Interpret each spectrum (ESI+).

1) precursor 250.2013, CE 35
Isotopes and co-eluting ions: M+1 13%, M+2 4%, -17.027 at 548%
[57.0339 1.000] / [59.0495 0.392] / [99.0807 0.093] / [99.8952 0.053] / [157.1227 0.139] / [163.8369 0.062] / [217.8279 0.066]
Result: Ion formula probably C12H28NO4+. Retention time: 309 s.
Structure candidates for C12H24O4 [M+NH4]+, most likely first: C=CCOCC(C)OCC(C)OCC(C)O: 0.31 | 2-[2-(2-prop-2-enoxypropoxy)propoxy]propan-1-ol, C=CCOC(C)COC(C)COC(C)CO: 0.05 | not listed: 0.64
Peaks: 57.0339 C3H5O+ loss of C9H23NO3 | 59.0495 C3H7O+ loss of C9H21NO3 | 99.0807 C6H11O+ loss of C6H17NO3 | 157.1227 C9H17O2+ loss of C3H11NO2

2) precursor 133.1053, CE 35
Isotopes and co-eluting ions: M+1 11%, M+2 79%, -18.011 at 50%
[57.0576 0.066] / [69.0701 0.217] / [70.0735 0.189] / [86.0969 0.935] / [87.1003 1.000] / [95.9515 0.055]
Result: Composition C6H14NO2+; not identified further. The selected precursor is its M+1 isotope peak. Retention time: 307 s.

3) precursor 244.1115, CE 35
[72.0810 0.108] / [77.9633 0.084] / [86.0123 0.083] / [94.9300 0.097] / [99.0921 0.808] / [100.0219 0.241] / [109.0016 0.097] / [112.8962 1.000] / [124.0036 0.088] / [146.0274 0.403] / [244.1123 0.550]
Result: Ion formula probably C10H18N3O2S+. This scan alone may not settle the call. The spectrum may be mixed. Retention time: 308 s.
Peaks: 72.0810 C4H10N+ loss of C6H8N2O2S | 99.0921 C5H11N2+ loss of C5H7NO2S | 100.0219 C4H6NS+ loss of C6H12N2O2 | 146.0274 C5H8NO2S+ loss of C5H10N2 | 244.1123 C10H18N3O2S+ (precursor)

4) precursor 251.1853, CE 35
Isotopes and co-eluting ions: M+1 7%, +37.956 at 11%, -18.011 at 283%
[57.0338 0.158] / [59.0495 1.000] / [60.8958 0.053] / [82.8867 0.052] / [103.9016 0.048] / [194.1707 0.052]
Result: Tentatively Tetrapropylene glycol, CC(O)COC(C)COC(C)COC(C)CO (C12H26O5, [M+H]+). Class: Organooxygen compounds. Retention time: 307 s.
Structure candidates for C12H26O5 [M+H]+, most likely first: Tetrapropylene glycol, CC(O)COC(C)COC(C)COC(C)CO: 0.65 | CC(O)COC(C)COCC(C)OCC(C)O: 0.05 | not listed: 0.30
Peaks: 57.0338 C3H5O+ loss of C9H22O4 | 59.0495 C3H7O+ loss of C9H20O4

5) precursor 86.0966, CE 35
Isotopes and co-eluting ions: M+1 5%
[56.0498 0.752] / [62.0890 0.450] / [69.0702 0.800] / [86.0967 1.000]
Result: Ion C5H12N+, likely [M+H]+ of C5H11N; structure open. Class: Organonitrogen compounds. Retention time: 308 s.
Structure candidates for C5H11N [M+H]+, most likely first: Cyclopentylamine, NC1CCCC1: 0.15 | 2-methylbutan-1-imine, CCC(C)C=N: 0.07 | pent-2-en-3-amine, CC=C(N)CC: 0.05 | 3-methylbut-2-en-1-amine, CC(C)=CCN: 0.03 | not listed: 0.70
Peaks: 56.0498 C3H6N+ loss of C2H6 | 69.0702 C5H9+ loss of NH3 | 86.0967 C5H12N+ (precursor)

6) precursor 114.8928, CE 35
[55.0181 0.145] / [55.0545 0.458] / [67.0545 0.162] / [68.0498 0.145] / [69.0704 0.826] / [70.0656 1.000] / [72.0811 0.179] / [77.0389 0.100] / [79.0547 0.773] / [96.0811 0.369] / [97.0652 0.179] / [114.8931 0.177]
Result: Not annotated. The spectrum may be mixed. Retention time: 307 s.

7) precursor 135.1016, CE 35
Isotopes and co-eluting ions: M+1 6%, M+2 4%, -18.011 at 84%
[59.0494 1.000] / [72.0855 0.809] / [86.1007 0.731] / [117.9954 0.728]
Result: Ion C6H15O3+, likely [M+H]+ of C6H14O3; structure open. Much of the strong signal is not assigned to this ion. Retention time: 307 s.

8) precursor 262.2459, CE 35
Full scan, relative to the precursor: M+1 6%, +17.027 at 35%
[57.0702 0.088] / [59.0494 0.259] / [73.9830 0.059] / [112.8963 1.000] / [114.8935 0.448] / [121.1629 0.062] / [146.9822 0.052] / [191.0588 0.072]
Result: Composition C15H33O3+; not identified further. The selected precursor is its M+1 isotope peak. Retention time: 309 s.

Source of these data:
Sample origin: Vibrio cholerae
MS platform: Thermo Fusion Orbitrap
Sample metadata: strain: N16961 background; method: hilic pos; material: bacterial cells; sample source: Bacterial origin; factor: mutanat
Dataset: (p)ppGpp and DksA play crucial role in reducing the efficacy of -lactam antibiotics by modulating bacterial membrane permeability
